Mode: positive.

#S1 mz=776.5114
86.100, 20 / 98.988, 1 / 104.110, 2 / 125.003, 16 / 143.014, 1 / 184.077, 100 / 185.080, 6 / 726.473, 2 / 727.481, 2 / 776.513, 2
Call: Ion formula probably C40H75NO11P+. (p = 0.64). tR 221 s.
Ranked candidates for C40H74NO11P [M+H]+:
  0.07 CCCCCCCCCCCCCC(=O)OCC(COP(=O)([O-])OCC[N+](C)(C)C)OC(=O)CC=CCC1C(O)CC(O)C1C=CC(O)CCCCC
  0.05 CCCCCCCCCCCCCC(=O)OC(COC(=O)CC=CCC1C(O)CC(O)C1C=CC(O)CCCCC)COP(=O)([O-])OCC[N+](C)(C)C
  0.88 something else

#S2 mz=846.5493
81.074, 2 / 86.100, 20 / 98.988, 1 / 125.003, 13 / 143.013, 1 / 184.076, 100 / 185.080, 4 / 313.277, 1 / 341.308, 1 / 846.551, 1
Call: A weak lead: PC 36:4;O4, C44H80NO12P, [M+H]+. (p = 0.51). tR 225 s.

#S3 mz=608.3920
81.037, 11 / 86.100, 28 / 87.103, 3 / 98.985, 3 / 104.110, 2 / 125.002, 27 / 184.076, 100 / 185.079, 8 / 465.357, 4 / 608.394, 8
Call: A weak lead: PC 22:1;O, C30H58NO9P, [M+H]+. (p = 0.63). tR 227 s.

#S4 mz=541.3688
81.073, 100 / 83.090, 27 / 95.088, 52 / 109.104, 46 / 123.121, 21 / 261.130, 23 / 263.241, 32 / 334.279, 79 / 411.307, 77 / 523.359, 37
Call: C29H53N2O5S+; most likely C29H52N2O5S as [M+H]+. No structure assigned. tR 228 s.

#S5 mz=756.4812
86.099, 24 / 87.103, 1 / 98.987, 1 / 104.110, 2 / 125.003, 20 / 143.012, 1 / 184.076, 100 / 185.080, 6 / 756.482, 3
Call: Probably PS 34:4, C40H70NO10P, as [M+H]+. (p = 0.79). tR 228 s.

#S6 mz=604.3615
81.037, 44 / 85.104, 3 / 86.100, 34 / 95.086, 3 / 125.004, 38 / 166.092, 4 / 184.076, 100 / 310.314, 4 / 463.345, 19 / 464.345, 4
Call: Ion formula probably C28H56NNaO9P+. Another ion of the same compound would help confirm this. (p = 0.50). tR 229 s.

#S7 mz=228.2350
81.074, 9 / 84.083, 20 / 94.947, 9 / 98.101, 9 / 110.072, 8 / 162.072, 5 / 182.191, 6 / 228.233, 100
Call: Ion formula probably C14H30NO+. This scan alone may not settle the call. tR 230 s.

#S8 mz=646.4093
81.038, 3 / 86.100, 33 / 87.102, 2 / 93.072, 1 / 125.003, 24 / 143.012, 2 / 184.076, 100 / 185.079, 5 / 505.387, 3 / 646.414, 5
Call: Ion formula probably C33H61NO9P+. tR 231 s.

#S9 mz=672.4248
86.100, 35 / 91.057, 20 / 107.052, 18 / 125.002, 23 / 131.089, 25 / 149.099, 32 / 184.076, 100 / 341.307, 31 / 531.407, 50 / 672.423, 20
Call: Ion formula probably C35H63NO9P+. (p = 0.76). tR 232 s.
Peak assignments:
  341.307 = C21H41O3+
  531.407 = C33H55O5+
  672.423 = precursor

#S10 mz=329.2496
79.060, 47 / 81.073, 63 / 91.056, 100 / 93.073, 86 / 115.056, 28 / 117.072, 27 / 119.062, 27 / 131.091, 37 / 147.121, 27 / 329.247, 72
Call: Ion formula probably C22H33O2+. Some main peaks are unassigned, so the spectrum may be mixed. tR 232 s.

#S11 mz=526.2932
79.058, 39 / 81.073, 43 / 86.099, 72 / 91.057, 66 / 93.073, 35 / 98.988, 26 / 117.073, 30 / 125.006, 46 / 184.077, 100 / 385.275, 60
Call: Ion formula C27H45NO7P+; adduct and structure open. This scan alone may not settle the call. Some main peaks are unassigned, so the spectrum may be mixed. tR 232 s.

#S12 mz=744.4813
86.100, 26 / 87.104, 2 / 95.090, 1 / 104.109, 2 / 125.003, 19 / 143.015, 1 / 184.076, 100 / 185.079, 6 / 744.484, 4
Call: Probably PS 33:3, C39H70NO10P, as [M+H]+. (p = 0.90). tR 234 s.

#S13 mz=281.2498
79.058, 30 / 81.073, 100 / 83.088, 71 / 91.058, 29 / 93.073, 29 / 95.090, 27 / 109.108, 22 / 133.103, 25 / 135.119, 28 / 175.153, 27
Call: Ion formula probably C18H33O2+. Some main peaks are unassigned, so the spectrum may be mixed. tR 234 s.

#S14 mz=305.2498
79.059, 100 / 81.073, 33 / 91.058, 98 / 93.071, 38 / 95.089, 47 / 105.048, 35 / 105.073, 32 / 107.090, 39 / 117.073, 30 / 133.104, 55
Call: Ion formula C20H33O2+; adduct and structure open. Some main peaks are unassigned, so the spectrum may be mixed. tR 235 s.

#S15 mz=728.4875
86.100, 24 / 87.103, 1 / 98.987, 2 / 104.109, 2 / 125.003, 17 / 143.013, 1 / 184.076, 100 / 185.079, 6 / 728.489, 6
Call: Tentative formulas, best first: C39H71NO9P+ (score 0.09, explains 81%). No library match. tR 238 s.

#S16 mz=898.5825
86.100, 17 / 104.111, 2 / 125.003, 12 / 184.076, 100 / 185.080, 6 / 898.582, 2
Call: A weak lead: PC 44:11;O, C52H82NO9P, [M+H]+. The selected precursor is its M+2 isotope peak. (p = 0.57). tR 240 s.

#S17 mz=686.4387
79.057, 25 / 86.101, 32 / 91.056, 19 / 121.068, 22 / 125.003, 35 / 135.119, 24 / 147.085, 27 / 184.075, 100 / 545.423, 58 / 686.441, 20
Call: Ion formula probably C36H65NO9P+. This scan alone may not settle the call. tR 240 s.

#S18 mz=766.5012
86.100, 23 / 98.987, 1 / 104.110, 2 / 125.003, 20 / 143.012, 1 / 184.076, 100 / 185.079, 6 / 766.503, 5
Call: A weak lead: PC 34:6;O, C42H72NO9P, [M+H]+. (p = 0.67). tR 244 s.

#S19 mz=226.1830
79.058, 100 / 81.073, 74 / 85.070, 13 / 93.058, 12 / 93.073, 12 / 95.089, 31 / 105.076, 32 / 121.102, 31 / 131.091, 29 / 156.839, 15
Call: Ion formula C13H24NO2+; adduct and structure open. This scan alone may not settle the call. Some main peaks are unassigned, so the spectrum may be mixed. tR 245 s.

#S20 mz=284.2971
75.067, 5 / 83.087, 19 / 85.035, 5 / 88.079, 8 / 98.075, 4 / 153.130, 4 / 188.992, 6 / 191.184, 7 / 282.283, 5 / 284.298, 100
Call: Ion formula probably C18H38NO+. tR 252 s.

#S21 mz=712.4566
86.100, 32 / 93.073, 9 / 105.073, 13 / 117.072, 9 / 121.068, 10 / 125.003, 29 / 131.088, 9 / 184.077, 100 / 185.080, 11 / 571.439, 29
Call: Ion formula probably C38H67NO9P+. (p = 0.56). tR 253 s.
Peak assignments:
  571.439 = C36H59O5+

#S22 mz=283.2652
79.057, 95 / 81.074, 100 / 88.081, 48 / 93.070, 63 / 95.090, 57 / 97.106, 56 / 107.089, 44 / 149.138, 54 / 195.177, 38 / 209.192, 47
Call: Ion formula probably C18H35O2+. Some main peaks are unassigned, so the spectrum may be mixed. tR 253 s.

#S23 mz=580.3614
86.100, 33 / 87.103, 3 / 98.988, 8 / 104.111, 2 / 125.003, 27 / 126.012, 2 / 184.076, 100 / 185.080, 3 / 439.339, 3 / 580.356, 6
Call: C28H55NO9P+; most likely C28H54NO9P as [M+H]+. No structure assigned. Likely class: Glycerophospholipids. (p = 0.93). tR 254 s.

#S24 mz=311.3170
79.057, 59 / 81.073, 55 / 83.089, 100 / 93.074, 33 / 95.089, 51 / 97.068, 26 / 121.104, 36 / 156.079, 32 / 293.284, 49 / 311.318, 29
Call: No formula scored well. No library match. tR 256 s.

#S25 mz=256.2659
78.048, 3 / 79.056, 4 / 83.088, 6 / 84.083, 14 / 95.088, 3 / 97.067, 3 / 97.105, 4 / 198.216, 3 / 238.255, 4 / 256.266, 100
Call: Ion formula C16H34NO+; adduct and structure open. This scan alone may not settle the call. tR 260 s.

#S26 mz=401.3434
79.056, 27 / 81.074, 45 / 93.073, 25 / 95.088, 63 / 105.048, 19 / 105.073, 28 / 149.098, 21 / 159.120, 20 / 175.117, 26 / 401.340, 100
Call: Ion formula C27H45O2+; adduct and structure open. This scan alone may not settle the call. Some main peaks are unassigned, so the spectrum may be mixed. tR 260 s.

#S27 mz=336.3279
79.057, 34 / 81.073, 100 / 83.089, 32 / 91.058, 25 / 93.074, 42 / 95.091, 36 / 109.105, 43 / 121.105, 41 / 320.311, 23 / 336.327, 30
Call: Ion formula probably C22H42NO+. Some main peaks are unassigned, so the spectrum may be mixed. tR 263 s.

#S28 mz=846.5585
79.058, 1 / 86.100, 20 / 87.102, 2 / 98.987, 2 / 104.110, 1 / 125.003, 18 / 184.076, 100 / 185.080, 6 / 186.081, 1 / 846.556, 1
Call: A weak lead: PC 40:7;O2, C48H82NO10P, [M+H-H2O]+. (p = 0.67). tR 267 s.

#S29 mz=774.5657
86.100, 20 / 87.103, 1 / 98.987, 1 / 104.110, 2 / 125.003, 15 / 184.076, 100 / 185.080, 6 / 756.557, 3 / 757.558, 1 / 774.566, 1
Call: C42H81NO9P+; most likely C42H80NO9P as [M+H]+. No structure assigned. Likely class: Glycerophospholipids. (p = 0.87). tR 271 s.

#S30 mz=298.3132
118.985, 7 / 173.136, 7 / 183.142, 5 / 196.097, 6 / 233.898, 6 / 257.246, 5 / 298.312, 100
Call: Ion formula probably C19H40NO+. This scan alone may not settle the call. tR 276 s.

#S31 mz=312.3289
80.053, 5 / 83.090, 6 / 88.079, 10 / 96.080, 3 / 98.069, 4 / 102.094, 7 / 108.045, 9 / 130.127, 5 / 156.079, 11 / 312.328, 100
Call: Ion formula C20H42NO+; adduct and structure open. This scan alone may not settle the call. tR 280 s.

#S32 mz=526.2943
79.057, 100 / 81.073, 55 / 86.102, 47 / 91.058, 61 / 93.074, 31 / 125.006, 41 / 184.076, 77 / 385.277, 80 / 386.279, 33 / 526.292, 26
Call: Ion formula C27H45NO7P+; adduct and structure open. This scan alone may not settle the call. Some main peaks are unassigned, so the spectrum may be mixed. tR 283 s.

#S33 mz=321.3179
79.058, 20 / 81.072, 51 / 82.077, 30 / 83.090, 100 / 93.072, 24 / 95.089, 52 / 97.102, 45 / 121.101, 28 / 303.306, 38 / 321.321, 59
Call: Precursor loses H2O to 303.306. Low-mass fragments fit 97.102 C7H13+, 93.072 C7H9+. No formula scored well. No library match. tR 286 s.

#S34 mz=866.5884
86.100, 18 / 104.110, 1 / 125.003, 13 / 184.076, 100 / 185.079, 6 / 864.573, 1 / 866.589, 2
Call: A weak lead: PC 40:6;O2, C48H84NO10P, [M+H]+. (p = 0.70). tR 289 s.

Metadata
Organism or sample type: Mus musculus
Instrument: maXis
Health: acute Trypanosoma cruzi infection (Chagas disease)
Material: heart tissue
Title: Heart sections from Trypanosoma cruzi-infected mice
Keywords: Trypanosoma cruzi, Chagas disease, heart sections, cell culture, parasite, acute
